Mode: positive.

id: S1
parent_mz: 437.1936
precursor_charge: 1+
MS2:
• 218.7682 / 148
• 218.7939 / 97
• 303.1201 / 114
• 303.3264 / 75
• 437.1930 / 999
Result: Tentative composition C24H30NaO6+. Retention 5.1 min.

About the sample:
Organism or sample type: Escherichia coli
Mass spectrometer: Q Exactive HF
Strain: BW25113
Treatment: incubated with E. coli CutA
Extract: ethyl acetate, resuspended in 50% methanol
Material: cell extract
Genotype: wild type
Dataset: V28 4 Cell Extracts of Synechococcus delta cutA and E. coli BW25113 WT after incubation with E. coli CutA
